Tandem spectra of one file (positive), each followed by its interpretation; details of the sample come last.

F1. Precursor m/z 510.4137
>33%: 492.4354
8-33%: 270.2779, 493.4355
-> Tentative composition C30H56NO5+. A better scan would help confirm this. Much of the strong signal is not assigned to this ion. Retention 26.1 min.

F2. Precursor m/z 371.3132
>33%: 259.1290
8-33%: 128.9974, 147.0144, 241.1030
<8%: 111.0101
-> Ion formula C22H43O4+; adduct and structure open. A better scan would help confirm this. Much of the strong signal is not assigned to this ion. Retention 26.4 min.

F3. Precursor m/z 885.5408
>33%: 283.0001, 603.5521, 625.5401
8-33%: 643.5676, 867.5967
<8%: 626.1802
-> Tentative composition C45H83NaO13P+. Another ion of the same compound would help confirm this. Confidence 0.72. Retention 26.1 min.
Peaks: 603.5521 = C36H75O6+

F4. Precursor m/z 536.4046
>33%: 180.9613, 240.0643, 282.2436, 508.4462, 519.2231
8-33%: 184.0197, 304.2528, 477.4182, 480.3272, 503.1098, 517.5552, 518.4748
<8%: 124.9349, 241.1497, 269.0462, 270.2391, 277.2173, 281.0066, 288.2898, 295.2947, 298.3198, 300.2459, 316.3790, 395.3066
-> Ion formula C28H59NO6P+; adduct and structure open. A better scan would help confirm this. Retention 26.7 min.

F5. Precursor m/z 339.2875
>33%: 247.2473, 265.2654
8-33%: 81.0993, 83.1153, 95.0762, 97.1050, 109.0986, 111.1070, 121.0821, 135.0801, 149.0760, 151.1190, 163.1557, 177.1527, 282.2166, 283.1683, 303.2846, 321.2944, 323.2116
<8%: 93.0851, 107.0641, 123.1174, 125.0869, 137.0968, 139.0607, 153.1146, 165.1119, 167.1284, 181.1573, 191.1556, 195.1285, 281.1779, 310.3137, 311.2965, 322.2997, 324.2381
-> Ion formula C21H39O3+; adduct and structure open. A better scan would help confirm this. Much of the strong signal is not assigned to this ion. Retention 26.7 min.

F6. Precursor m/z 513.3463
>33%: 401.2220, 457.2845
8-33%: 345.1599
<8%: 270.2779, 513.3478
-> Tentative composition C32H50O3P+. Confidence 0.72. Retention 26.7 min.
Chance of each structure for C32H49O3P [M+H]+: CC(C)COp1oc2c(C(C)(C)C)cc(C(C)(C)C)cc2c2cc(C(C)(C)C)cc(C(C)(C)C)c2o1 12% | CCCCOp1oc2c(C(C)(C)C)cc(C(C)(C)C)cc2c2cc(C(C)(C)C)cc(C(C)(C)C)c2o1 (in silico) 8% | CC(C)COp1oc2c(CC(C)C)cc(CC(C)C)cc2c2cc(CC(C)C)cc(CC(C)C)c2o1 4% | something else 76%
Peaks: 345.1599 = C20H26O3P+ loss of C12H24 | 401.2220 = C24H34O3P+ loss of C8H16 | 457.2845 = C28H42O3P+ loss of C4H8 | 513.3478 = C32H50O3P+ (precursor)

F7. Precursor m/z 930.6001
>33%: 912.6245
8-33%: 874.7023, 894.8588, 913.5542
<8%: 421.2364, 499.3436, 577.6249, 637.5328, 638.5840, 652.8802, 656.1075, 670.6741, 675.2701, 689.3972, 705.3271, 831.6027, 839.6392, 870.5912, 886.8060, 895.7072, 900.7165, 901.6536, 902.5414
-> Tentative composition C49H89NO13P+. Another ion of the same compound would help confirm this. Much of the strong signal is not assigned to this ion. Retention 26.3 min.

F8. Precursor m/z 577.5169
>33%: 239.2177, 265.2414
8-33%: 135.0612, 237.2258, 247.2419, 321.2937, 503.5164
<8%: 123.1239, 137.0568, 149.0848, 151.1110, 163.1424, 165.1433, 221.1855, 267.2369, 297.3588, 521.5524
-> Tentative composition C37H69O4+. A better scan would help confirm this. Retention 25.9 min.

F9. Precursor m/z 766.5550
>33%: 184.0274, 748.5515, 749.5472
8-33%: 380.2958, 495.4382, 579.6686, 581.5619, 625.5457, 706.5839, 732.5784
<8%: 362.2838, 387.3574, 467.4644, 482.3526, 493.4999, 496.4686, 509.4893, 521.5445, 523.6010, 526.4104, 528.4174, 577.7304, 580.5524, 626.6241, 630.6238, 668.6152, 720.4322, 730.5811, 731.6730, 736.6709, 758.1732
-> Tentative composition C40H81NO10P+. A better scan would help confirm this. Retention 26.3 min.

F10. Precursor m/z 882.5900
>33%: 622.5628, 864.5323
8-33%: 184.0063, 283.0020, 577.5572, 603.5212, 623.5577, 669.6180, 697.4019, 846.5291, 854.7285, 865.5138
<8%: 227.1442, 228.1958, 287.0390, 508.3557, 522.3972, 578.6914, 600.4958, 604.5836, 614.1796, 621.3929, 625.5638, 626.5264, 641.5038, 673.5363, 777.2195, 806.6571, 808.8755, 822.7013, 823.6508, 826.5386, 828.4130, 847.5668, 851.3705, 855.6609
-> Tentative composition C45H87NO13P+. What was isolated is the M+2 isotope of that ion. Retention 26.0 min.

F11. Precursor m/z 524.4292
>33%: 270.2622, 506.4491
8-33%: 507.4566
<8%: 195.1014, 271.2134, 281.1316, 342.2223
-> Tentative composition C31H58NO5+. A better scan would help confirm this. Much of the strong signal is not assigned to this ion. Retention 26.1 min.

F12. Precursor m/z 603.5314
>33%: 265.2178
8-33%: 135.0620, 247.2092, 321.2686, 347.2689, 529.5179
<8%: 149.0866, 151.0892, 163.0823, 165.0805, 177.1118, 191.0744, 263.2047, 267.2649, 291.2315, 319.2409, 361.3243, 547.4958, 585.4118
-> Tentative composition C39H71O4+. Retention 26.2 min.

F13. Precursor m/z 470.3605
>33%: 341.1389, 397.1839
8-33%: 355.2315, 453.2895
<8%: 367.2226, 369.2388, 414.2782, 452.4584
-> Ion formula C30H48NO3+; adduct and structure open. A better scan would help confirm this. Much of the strong signal is not assigned to this ion. Retention 25.9 min.

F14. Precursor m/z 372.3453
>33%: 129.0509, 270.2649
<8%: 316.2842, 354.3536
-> Tentative composition C22H46NO3+. A better scan would help confirm this. Much of the strong signal is not assigned to this ion. Retention 25.9 min.

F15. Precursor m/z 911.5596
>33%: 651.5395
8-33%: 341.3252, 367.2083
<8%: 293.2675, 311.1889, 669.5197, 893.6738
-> Likely the lipid PI 40:6 (C49H83O13P, [M+H]+). Confidence 0.80. Retention 25.9 min.
Peaks: 651.5395 = C36H75O9+

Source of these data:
Organism: Homo sapiens
MS platform: LTQ Orbitrap Velos
Preparation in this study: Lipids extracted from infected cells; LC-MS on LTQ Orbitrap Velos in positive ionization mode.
This injection: method: lipidomics, positive ionization, LTQ Orbitrap Velos; strain: 2B4; dose: MOI 5; material: cells; treatment: icSARS-CoV infection; time: 72 h post-infection
Dataset: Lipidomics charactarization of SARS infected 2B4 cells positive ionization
